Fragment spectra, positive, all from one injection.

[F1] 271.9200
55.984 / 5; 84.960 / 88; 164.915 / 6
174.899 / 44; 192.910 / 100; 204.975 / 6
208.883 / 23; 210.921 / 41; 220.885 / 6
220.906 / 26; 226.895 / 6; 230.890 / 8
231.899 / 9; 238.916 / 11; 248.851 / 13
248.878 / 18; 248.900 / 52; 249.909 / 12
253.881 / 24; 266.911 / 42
Likely inorganic or metal-containing ion. RT 12.5 min.

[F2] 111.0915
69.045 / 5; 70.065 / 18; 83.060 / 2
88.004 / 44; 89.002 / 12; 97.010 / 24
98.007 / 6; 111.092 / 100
The ion is C6H11N2+. This scan alone may not settle the call. RT 11.8 min.

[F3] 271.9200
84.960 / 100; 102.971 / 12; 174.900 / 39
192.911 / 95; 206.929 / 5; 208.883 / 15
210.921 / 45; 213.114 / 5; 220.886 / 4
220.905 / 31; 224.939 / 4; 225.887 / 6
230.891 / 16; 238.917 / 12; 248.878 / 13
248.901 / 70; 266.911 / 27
Likely inorganic or metal-containing ion. RT 12.0 min.

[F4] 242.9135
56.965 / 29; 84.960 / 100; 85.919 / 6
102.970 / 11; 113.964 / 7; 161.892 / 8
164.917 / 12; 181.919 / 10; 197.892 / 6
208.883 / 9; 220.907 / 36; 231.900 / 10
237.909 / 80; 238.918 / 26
Likely inorganic or metal-containing ion. RT 12.1 min.

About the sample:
Mass spectrometer: Q Exactive
Study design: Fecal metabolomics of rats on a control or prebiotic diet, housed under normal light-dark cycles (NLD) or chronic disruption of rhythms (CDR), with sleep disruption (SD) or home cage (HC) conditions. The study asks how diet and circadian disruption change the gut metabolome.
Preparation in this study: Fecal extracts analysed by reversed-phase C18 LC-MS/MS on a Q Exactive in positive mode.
Sample metadata: run type: medium control
Title: ONR Primary - Rat - fecal
Keywords: ONR, Stool, metabolomics, sleep, GNPS
